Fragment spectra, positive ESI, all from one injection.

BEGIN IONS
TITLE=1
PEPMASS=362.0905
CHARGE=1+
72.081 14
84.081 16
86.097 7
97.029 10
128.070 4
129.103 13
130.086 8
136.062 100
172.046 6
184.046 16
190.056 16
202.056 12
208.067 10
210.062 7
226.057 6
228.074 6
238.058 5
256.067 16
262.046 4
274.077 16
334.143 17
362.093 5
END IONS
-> Fragments with one fitting formula: 136.062 C5H6N5+, 130.086 C6H12NO2+, 129.103 C6H13N2O+, 97.029 C5H5O2+, 86.097 C5H12N+, 84.081 C5H10N+. Retention time: 22 s.

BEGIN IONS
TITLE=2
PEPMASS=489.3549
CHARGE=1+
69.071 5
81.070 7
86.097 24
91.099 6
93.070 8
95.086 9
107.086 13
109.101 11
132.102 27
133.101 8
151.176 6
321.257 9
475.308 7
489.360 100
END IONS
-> Fragments with one fitting formula: 133.101 C10H13+, 132.102 C6H14NO2+, 109.101 C8H13+, 107.086 C8H11+, 95.086 C7H11+, 93.070 C7H9+, 86.097 C5H12N+, 81.070 C6H9+. Retention time: 320 s.

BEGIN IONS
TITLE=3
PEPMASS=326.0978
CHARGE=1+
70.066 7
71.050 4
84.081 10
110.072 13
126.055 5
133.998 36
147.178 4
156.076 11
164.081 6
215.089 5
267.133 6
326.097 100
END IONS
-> Fragments with one fitting formula: 126.055 C6H8NO2+, 110.072 C5H8N3+, 84.081 C5H10N+, 70.066 C4H8N+. Retention time: 22 s.

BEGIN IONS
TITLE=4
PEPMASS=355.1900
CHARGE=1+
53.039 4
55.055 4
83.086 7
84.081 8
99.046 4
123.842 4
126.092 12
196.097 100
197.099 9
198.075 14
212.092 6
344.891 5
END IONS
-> Fragments with one fitting formula: 126.092 C7H12NO+, 84.081 C5H10N+, 83.086 C6H11+. Retention time: 189 s.

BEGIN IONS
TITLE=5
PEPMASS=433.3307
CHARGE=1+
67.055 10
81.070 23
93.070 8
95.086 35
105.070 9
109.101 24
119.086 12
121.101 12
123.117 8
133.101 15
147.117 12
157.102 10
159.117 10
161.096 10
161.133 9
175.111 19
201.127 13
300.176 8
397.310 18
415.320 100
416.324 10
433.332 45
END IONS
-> Composition C27H45O4+; not identified further. Likely class: Steroids and steroid derivatives. Confidence 1.00. Retention time: 301 s.
Fragment ions: 67.055 = C5H7+; 81.070 = C6H9+; 93.070 = C7H9+; 95.086 = C7H11+; 105.070 = C8H9+; 109.101 = C8H13+; 119.086 = C9H11+; 121.101 = C9H13+; 123.117 = C9H15+; 133.101 = C10H13+; 147.117 = C11H15+; 157.102 = C12H13+; 159.117 = C12H15+; 161.096 = C11H13O+; 161.133 = C12H17+; 175.111 = C12H15O+; 201.127 = C14H17O+; 397.310 = C27H41O2+ loss of 2 H2O; 433.332 = precursor

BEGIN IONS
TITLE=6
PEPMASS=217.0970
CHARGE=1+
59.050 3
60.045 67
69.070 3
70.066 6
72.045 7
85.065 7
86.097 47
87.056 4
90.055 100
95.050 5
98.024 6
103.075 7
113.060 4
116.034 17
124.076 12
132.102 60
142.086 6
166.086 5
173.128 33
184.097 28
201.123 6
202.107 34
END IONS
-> Ion formula probably C12H13N2O2+. A better scan would help confirm this. Retention time: 34 s.

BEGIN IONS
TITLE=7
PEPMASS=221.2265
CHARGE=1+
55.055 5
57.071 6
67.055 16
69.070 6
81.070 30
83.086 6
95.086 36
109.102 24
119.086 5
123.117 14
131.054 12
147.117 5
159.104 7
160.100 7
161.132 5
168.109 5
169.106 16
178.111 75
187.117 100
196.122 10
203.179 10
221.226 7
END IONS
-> Ion formula probably C16H29+. This spectrum alone may not be enough to confirm it. Some main peaks are unassigned, so the spectrum may be mixed. Retention time: 431 s.

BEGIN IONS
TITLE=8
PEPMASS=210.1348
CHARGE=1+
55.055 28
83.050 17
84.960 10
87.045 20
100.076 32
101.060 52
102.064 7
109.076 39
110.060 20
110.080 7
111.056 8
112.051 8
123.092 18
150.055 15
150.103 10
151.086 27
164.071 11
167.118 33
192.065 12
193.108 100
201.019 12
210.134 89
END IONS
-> C9H16N5O+; most likely C9H15N5O as [M+H]+. No structure assigned. Confidence 0.84. Retention time: 24 s.
Fragment ions: 55.055 = C4H7+; 83.050 = C5H7O+; 100.076 = C5H10NO+; 109.076 = C6H9N2+; 110.060 = C6H8NO+; 111.056 = C5H7N2O+ loss of C4H9N3; 112.051 = C4H6N3O+ loss of C5H10N2; 123.092 = C7H11N2+ loss of C2H5N3O; 150.055 = C6H6N4O+•; 150.103 = C8H12N3+ loss of CH4N2O; 151.086 = C8H11N2O+ loss of CH5N3; 193.108 = C9H13N4O+ loss of NH3; 210.134 = precursor
Structure candidates for C9H15N5O [M+H]+, most likely first: minoxidil, N=c1nc(N2CCCCC2)cc(N)n1O 0.36; none of these 0.64

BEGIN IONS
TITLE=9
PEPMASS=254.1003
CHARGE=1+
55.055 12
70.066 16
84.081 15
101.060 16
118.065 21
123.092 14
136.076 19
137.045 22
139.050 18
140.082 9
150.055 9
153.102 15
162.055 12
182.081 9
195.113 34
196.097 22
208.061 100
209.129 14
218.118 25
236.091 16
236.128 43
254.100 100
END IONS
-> Composition C10H17NNaO5+; not identified further. Another ion of the same compound would help confirm this. Retention time: 28 s.

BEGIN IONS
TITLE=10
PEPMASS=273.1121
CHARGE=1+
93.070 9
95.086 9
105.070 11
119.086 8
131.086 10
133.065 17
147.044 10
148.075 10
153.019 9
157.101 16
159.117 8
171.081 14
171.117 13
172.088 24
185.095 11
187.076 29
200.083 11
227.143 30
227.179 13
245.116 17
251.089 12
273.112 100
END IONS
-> Composition C16H17O4+; not identified further. A better scan would help confirm this. Confidence 0.94. Retention time: 193 s.
Fragment ions: 93.070 = C7H9+; 95.086 = C7H11+; 105.070 = C8H9+; 119.086 = C9H11+; 131.086 = C10H11+; 133.065 = C9H9O+; 147.044 = C9H7O2+; 153.019 = C7H5O4+; 157.101 = C12H13+; 159.117 = C12H15+; 171.081 = C12H11O+; 171.117 = C13H15+; 172.088 = C12H12O+•; 187.076 = C12H11O2+ loss of C4H6O2; 200.083 = C13H12O2+•; 273.112 = precursor

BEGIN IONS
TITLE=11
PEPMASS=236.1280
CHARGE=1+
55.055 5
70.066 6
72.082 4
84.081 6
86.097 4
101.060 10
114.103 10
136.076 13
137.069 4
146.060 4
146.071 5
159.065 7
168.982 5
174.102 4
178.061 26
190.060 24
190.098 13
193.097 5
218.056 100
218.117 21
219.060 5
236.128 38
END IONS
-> Ion formula probably C13H18NO3+. Another ion of the same compound would help confirm this. Retention time: 29 s.

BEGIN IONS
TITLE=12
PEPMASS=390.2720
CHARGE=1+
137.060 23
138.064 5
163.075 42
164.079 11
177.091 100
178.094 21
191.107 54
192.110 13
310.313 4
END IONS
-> Ion formula probably C24H37O4+. What was isolated is the M+1 isotope of that ion. Confidence 0.85. Retention time: 410 s.

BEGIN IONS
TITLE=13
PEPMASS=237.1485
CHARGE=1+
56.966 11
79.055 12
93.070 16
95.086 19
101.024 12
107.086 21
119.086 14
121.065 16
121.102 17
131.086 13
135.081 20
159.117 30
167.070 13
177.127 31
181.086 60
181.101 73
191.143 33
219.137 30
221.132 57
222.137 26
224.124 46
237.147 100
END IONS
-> Precursor loses H2O to 219.137, CH2O2 to 191.143, C4H8 to 181.086, C2H4O2 to 177.127. Fragments with one fitting formula: 159.117 C12H15+, 135.081 C9H11O+, 131.086 C10H11+, 121.102 C9H13+, 121.065 C8H9O+, 119.086 C9H11+, 107.086 C8H11+, 101.024 C4H5O3+, 95.086 C7H11+, 93.070 C7H9+, 79.055 C6H7+. Retention time: 263 s.

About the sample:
Organism: Rattus norvegicus
Mass spectrometer: Q Exactive
Study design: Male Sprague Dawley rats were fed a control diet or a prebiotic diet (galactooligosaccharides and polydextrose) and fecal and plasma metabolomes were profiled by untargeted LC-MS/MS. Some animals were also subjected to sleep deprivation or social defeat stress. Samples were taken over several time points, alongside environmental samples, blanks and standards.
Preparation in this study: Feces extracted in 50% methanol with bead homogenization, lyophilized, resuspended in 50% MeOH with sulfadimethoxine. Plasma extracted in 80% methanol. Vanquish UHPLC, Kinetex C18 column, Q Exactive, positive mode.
This injection: material: feces; treatment: control diet; extract: methanol-water methanol-water (1:1); time: time point 2; strain: Sprague Dawley; method: C18 reverse phase, positive mode, Q Exactive; latitude and longitude as deposited: 42.06 N, 87.67 W
Dataset: ONR Primary - Stool and Plasma
Accession: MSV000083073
